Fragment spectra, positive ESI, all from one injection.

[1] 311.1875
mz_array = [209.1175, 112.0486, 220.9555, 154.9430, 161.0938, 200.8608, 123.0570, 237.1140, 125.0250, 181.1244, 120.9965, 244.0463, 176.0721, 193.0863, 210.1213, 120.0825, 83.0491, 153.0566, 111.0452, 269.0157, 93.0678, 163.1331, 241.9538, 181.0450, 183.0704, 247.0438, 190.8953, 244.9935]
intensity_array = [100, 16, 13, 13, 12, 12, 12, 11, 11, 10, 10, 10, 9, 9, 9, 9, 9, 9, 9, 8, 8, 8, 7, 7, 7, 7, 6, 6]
ann = ["C12H17O3+", "", "", "", "", "", "", "C13H17O4+", "", "", "", "", "", "C11H13O3+", "", "", "C5H7O+", "", "C6H7O2+", "", "", "C8H19O3+", "", "", "", "", "", ""]
-> Best ion formula, uncertain: C17H27O5+. A better scan would help confirm this. (p = 0.76). Elutes at 5.1 min.

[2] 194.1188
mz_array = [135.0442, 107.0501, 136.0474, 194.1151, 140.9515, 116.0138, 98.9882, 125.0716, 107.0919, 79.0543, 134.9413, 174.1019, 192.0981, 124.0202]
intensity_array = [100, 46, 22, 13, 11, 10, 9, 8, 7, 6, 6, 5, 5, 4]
ann = ["C8H7O2+", "C7H7O+", "", "", "", "", "", "", "", "C6H7+", "", "", "", ""]
-> Ion formula C11H16NO2+; adduct and structure open. A better scan would help confirm this. (p = 0.95). Elutes at 5.6 min.

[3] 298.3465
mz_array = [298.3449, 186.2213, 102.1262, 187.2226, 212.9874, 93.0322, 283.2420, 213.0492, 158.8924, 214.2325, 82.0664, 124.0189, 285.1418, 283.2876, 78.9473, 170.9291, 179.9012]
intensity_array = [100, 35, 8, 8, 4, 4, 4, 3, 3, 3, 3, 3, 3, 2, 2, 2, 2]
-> Small ions: 82.0664 C5H8N+. Ranked ion formulas (unconfirmed): C20H44N+ 0.22. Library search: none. Elutes at 5.8 min.

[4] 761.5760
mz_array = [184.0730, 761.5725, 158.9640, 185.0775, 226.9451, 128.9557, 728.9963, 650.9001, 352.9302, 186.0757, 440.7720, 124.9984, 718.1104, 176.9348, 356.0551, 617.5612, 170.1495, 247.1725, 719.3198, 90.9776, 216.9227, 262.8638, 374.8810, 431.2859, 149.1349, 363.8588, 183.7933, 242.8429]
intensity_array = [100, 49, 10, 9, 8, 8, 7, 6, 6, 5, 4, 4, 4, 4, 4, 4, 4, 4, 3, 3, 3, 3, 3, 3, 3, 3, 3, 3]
ann = ["C5H15NO4P+", "", "", "", "", "", "", "", "", "", "", "", "", "", "", "", "", "", "", "", "", "", "", "", "", "", "", ""]
-> Best ion formula, uncertain: C41H82N2O8P+. Elutes at 6.6 min.

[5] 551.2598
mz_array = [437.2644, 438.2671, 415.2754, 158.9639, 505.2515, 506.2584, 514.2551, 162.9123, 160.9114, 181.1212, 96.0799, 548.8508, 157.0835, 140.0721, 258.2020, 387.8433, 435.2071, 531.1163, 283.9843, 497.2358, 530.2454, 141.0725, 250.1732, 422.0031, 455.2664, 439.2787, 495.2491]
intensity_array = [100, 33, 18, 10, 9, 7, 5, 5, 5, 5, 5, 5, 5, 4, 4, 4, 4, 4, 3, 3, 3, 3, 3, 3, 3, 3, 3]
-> Best ion formula, uncertain: C30H40NaO8+. A better scan would help confirm this. Elutes at 6.0 min.

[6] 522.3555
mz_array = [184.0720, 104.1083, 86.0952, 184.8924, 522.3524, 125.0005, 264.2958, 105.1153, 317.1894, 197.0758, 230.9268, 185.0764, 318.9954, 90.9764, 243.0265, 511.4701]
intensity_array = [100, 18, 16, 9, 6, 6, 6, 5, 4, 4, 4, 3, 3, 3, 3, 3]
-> Ion formula C26H53NO7P+; adduct and structure open. A better scan would help confirm this. Elutes at 6.3 min.

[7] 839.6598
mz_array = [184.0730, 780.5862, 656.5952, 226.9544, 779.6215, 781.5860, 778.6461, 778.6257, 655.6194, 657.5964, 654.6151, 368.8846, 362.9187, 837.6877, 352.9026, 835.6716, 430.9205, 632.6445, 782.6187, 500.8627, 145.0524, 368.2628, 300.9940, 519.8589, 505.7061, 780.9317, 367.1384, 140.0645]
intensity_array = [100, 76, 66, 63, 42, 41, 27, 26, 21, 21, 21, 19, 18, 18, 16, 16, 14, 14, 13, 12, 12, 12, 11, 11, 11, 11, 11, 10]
ann = ["", "C43H84NNaO7P+", "", "", "", "C42H83N2NaO7P+", "C45H90NNaO5P+", "", "", "", "", "", "", "", "", "", "", "", "", "", "", "", "", "", "", "", "", ""]
-> Best ion formula, uncertain: C46H93N2NaO7P+. A better scan would help confirm this. (p = 0.81). Elutes at 6.4 min.

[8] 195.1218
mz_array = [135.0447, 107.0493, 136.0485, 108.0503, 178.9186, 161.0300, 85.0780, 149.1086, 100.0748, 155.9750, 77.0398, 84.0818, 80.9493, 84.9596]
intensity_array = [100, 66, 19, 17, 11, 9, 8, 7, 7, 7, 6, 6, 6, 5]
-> Ion formula C11H16NO2+; adduct and structure open. What was isolated is the M+1 isotope of that ion. (p = 0.93). Elutes at 5.8 min.

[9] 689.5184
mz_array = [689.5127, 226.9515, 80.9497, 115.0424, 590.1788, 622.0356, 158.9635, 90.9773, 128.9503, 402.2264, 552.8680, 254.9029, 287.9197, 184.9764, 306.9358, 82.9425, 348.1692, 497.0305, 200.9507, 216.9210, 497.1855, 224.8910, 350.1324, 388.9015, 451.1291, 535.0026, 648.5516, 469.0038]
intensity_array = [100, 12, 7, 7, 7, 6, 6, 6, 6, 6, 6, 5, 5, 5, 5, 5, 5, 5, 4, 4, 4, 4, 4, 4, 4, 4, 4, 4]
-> Likely inorganic or metal-containing ion. (p = 0.65). Elutes at 6.3 min.

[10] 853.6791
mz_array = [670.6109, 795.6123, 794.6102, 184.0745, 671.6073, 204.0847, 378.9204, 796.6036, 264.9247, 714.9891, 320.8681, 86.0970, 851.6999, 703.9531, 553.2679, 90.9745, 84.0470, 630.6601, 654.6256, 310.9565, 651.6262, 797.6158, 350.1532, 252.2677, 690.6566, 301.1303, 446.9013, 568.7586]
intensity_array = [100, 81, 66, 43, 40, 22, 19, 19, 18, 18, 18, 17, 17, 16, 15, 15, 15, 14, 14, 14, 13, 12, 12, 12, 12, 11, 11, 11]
ann = ["", "", "C44H86NNaO7P+", "", "C41H80N2NaO3+", "", "", "", "", "", "", "C5H12N+", "", "", "", "", "", "C43H84NO+", "", "", "", "", "", "", "", "", "", ""]
-> A weak lead: SM 42:1;O3, C47H95N2O7P, [M+Na]+. A better scan would help confirm this. (p = 0.69). Elutes at 6.5 min.

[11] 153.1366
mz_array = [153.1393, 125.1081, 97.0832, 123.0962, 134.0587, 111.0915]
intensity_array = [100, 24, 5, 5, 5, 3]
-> Small ions: 111.0915 C6H11N2+. Formula: undetermined. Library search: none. Elutes at 6.5 min.

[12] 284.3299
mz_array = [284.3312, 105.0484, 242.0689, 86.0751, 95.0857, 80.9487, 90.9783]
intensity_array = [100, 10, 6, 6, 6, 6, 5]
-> Best ion formula, uncertain: C19H42N+. A better scan would help confirm this. Elutes at 6.2 min.

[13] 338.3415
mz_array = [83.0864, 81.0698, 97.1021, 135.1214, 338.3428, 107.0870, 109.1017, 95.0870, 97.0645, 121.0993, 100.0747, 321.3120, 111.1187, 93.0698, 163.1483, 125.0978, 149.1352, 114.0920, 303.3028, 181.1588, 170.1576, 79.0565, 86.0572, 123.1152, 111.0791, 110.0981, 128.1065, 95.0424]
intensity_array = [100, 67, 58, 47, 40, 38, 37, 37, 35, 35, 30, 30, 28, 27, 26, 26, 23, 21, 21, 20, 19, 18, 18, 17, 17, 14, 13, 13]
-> Ion formula C22H44NO+; adduct and structure open. A better scan would help confirm this. Elutes at 6.3 min.

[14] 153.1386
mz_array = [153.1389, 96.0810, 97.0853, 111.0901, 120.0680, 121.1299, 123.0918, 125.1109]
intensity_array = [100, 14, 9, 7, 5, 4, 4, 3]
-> Ion formula C9H17N2+; adduct and structure open. A better scan would help confirm this. Elutes at 6.5 min.

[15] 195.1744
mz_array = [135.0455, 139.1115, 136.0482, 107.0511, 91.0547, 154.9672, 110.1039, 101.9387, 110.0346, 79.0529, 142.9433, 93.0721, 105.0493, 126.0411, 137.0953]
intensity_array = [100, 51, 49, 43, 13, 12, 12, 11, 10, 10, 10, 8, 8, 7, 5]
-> Ion formula C13H23O+; adduct and structure open. A better scan would help confirm this. Much of the strong signal is not assigned to this ion. Elutes at 6.2 min.

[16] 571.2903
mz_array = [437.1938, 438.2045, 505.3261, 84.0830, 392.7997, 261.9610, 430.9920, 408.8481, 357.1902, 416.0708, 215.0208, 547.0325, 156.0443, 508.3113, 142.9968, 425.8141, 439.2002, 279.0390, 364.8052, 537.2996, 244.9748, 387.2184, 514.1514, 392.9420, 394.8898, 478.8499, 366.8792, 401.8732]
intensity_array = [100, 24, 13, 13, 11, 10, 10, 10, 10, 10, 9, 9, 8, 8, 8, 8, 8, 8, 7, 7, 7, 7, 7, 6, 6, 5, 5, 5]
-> Best ion formula, uncertain: C32H43O9+. A better scan would help confirm this. Elutes at 5.6 min.

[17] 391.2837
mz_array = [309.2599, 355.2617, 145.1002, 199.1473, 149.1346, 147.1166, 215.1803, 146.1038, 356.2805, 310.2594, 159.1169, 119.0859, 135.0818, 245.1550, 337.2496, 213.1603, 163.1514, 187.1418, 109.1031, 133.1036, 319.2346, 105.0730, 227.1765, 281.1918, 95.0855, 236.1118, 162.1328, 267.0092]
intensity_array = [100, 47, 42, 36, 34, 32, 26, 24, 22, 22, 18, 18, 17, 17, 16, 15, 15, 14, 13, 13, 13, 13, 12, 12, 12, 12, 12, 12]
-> Ion formula C24H39O4+; adduct and structure open. Elutes at 5.5 min.

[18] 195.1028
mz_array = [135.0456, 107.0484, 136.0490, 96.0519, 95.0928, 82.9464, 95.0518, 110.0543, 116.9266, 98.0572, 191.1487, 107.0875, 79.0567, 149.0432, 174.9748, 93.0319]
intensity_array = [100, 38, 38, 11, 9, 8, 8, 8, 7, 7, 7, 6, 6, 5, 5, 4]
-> Best ion formula, uncertain: C11H15O3+. A better scan would help confirm this. Much of the strong signal is not assigned to this ion. Elutes at 5.5 min.

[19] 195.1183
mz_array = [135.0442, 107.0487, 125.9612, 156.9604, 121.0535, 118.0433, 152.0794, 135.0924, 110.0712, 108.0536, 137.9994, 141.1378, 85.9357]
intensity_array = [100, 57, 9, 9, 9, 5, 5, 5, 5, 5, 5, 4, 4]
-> Formula: undetermined. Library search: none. Elutes at 5.4 min.

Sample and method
Acquired on: maXis
Run type: medium control
Method: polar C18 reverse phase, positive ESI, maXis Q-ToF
Time: 72 h anaerobic incubation
Extract: methanol
Title: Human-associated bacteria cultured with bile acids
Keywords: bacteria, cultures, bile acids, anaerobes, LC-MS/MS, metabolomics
